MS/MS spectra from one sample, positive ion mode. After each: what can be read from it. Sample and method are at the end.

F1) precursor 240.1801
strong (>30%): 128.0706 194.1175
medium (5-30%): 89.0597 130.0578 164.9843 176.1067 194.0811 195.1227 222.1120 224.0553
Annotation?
Composition C10H26NO5+; not identified further. A better scan would help confirm this. Observed at 2.3 min.

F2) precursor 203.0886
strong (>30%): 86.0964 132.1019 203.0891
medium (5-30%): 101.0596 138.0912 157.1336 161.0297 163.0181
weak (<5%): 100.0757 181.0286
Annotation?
Small ions: 138.0912 C8H12NO+. No formula scored well. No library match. Observed at 2.3 min.

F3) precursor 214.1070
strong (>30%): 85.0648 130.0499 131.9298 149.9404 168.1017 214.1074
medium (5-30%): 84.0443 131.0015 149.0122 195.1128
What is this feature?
Ion formula probably C10H16NO4+. This ion alone may not settle the call. Observed at 2.3 min.

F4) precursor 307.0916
strong (>30%): 261.0868 [C13H13N2O4+ loss of CH2O2] 307.0925 [precursor]
medium (5-30%): 84.0809 [C5H10N+] 98.0600 [C5H8NO+] 132.0841 144.0658 [C6H10NO3+] 157.0758 [C10H9N2+] 158.0606 [C10H8NO+]
weak (<5%): 99.0440 [C5H7O2+] 175.0869
What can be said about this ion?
Ion formula probably C14H15N2O6+. Confidence 0.65. Observed at 2.3 min.
Possible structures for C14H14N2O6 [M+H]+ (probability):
- O=C(O)C(Cc1c[nH]c2ccccc12)NC(=O)C(O)C(=O)O (in silico): 0.13
- none of these: 0.87

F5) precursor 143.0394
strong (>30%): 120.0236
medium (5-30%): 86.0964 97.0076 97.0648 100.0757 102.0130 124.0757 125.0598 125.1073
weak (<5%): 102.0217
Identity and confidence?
Small ions: 97.0648 C6H9O+. No formula scored well. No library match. Observed at 2.3 min.

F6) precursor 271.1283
strong (>30%): 157.0608 [C6H9N2O3+] 271.1293 [precursor]
medium (5-30%): 84.0810 [C5H10N+] 111.0554 [C5H7N2O+] 170.0809 [C8H12NO3+] 207.0770 [C10H11N2O3+ loss of C2H8O2] 225.0881 225.1231 [C11H17N2O3+ loss of CH2O2] 253.0818
weak (<5%): 253.1187 [C12H17N2O4+ loss of H2O]
Which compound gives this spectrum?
Likely formula C12H18N2O5 ([M+H]+, ion C12H19N2O5+). Confidence 0.80. Observed at 2.3 min.

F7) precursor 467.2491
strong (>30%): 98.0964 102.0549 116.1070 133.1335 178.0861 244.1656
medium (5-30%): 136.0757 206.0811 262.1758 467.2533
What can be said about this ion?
Small ions: 136.0757 C8H10NO+, 133.1335 C6H17N2O+, 116.1070 C6H14NO+, 102.0549 C4H8NO2+, 98.0964 C6H12N+. Possible markers: 136.0757 (tyrosine immonium). Ranked ion formulas (unconfirmed): C22H35N4O7+ 0.40. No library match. Observed at 2.3 min.

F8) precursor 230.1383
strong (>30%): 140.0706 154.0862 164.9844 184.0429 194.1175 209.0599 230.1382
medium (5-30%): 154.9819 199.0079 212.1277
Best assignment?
Ion formula probably C11H20NO4+. A better scan would help confirm this. Observed at 2.3 min.

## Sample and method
Sample origin: Gorilla gorilla
Instrument: Q Exactive
Method: LC-MS/MS, Q Exactive, DDA
Material: feces
Extract: 50% methanol
Project: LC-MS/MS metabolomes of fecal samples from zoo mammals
